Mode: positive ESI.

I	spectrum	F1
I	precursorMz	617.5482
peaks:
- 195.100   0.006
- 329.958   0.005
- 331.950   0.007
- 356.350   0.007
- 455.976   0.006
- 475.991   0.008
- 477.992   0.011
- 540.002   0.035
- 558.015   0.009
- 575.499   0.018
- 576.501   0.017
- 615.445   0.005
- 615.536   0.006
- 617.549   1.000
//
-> Ion formula C38H74NaO4+; adduct and structure open. Another ion of the same compound would help confirm this. Retention time: 7.1 min.

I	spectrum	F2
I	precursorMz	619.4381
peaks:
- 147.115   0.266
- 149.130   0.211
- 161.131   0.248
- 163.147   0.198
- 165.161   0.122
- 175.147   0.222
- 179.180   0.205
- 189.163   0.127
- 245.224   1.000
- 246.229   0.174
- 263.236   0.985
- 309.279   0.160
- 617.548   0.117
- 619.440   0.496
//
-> Fragments with one fitting formula: 163.147 C12H19+. Formula: undetermined. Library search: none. Retention time: 7.7 min.

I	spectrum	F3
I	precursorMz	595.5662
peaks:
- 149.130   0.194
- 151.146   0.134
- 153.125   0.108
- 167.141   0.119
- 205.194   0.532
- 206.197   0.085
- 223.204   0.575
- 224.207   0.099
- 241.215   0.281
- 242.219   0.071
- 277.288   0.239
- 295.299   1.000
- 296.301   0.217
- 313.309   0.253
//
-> Ion formula C38H75O4+; adduct and structure open. Retention time: 7.1 min.

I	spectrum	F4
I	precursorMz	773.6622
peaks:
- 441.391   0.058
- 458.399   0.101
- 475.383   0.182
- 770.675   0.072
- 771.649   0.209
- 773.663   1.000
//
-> Best ion formula, uncertain: C47H90NaO6+. Another ion of the same compound would help confirm this. Retention time: 7.1 min.

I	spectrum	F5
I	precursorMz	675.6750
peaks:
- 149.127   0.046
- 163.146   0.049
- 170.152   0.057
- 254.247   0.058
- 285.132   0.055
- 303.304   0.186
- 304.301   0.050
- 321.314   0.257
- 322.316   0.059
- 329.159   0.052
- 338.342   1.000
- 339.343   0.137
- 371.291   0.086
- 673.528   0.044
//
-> Ion C44H87N2O2+, likely [2M+H]+ of C22H43NO; structure open. Another ion of the same compound would help confirm this. Retention time: 5.8 min.
Peak assignments: 338.342 = C22H44NO+ | 321.314 = C22H41O+ | 303.304 = C22H39+ | 254.247 = C16H32NO+

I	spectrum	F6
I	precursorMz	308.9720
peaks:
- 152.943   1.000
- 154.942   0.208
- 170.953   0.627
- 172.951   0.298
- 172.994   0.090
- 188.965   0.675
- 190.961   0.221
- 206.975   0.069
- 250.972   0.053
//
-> Reads as inorganic or metal-containing ion. Retention time: 1.9 min.

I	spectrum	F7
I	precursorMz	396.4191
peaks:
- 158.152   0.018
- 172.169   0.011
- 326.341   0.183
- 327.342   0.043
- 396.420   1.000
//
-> Ion C26H54NO+, likely [M+H]+ of C26H53NO; structure open. Likely class: Fatty Acyls. Retention time: 7.1 min.
Peak assignments: 396.420 = C26H54NO+ (precursor) | 326.341 = C21H44NO+ loss of C5H10 | 172.169 = C10H22NO+
Chance of each structure for C26H53NO [M+H]+: 0.30 amylamine-C21:0, CCCCCCCCCCCCCCCCCCCCC(=O)NCCCCC | 0.06 CCCCCCCCCCCCCCCCCCCCC(=O)NCCC(C)C (in silico) | 0.64 not listed

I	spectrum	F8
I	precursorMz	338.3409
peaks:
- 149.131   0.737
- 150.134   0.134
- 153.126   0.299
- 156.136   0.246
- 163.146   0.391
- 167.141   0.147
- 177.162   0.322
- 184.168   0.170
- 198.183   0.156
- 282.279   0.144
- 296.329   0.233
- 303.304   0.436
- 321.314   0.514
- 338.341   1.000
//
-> Ion formula C22H44NO+; adduct and structure open. A better scan would help confirm this. Retention time: 5.8 min.

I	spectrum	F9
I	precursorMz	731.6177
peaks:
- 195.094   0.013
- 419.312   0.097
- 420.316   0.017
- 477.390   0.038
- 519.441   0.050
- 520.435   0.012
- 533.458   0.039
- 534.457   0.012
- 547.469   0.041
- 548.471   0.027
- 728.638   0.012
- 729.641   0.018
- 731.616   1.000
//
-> Best ion formula, uncertain: C44H84NaO6+. A better scan would help confirm this. Retention time: 7.7 min.
Peak assignments: 731.616 = C44H84NaO6+ (precursor) | 519.441 = C33H59O4+ | 477.390 = C28H54NaO4+ | 419.312 = C24H44NaO4+

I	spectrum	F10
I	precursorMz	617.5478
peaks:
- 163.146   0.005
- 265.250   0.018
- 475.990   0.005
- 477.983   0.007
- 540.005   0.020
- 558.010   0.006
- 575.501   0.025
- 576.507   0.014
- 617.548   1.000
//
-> Ion C38H74NaO4+, likely [M+Na]+ of C38H74O4; structure open. Likely class: Fatty Acyls. A better scan would help confirm this. Retention time: 6.5 min.
Peak assignments: 617.548 = C38H74NaO4+ (precursor) | 575.501 = C35H68NaO4+ loss of C3H6 | 265.250 = C16H34NaO+

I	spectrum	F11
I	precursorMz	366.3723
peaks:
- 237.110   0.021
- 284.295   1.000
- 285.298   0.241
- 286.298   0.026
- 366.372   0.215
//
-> Tentatively N-cyclohexyloctadecanamide, CCCCCCCCCCCCCCCCCC(=O)NC1CCCCC1 or a related isomer (C24H47NO, [M+H]+). Retention time: 6.2 min.
Peak assignments: 366.372 = C24H48NO+ (precursor) | 284.295 = C18H38NO+ loss of C6H10
Chance of each structure for C24H47NO [M+H]+: 0.66 N-cyclohexyloctadecanamide, CCCCCCCCCCCCCCCCCC(=O)NC1CCCCC1 | 0.34 not listed

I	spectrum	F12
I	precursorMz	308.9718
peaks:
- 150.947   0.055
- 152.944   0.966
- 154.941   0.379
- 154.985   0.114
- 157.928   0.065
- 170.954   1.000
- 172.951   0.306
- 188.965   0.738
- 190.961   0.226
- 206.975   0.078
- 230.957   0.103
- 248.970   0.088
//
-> Reads as inorganic or metal-containing ion. Retention time: 0.9 min.

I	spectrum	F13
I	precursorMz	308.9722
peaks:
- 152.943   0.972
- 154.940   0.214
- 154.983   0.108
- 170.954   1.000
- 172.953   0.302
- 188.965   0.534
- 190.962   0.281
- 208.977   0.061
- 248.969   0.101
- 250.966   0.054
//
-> Reads as inorganic or metal-containing ion. Retention time: 1.5 min.

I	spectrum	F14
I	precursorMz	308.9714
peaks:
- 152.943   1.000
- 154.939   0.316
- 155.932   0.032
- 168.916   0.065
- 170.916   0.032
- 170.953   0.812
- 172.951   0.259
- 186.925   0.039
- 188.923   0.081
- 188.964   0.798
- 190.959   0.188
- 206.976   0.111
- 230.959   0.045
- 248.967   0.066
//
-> Reads as inorganic or metal-containing ion. Retention time: 0.3 min.

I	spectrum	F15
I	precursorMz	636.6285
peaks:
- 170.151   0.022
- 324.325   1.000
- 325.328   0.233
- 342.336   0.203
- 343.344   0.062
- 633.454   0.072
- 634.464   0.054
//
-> Ion C41H82NO3+, likely [M+H]+ of C41H81NO3; structure open. Likely class: Fatty Acyls. Retention time: 7.3 min.
Peak assignments: 342.336 = C21H44NO2+ | 324.325 = C21H42NO+

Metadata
MS platform: maXis
Sample metadata: method: LC-MS/MS, maXis Q-ToF, positive mode; run type: standard; material: synthetic acyl ester mixture with fatty acid C21:0
Study: Synthetic mixtures of acyl esters
Tags: acyl esters, lipid
Accession: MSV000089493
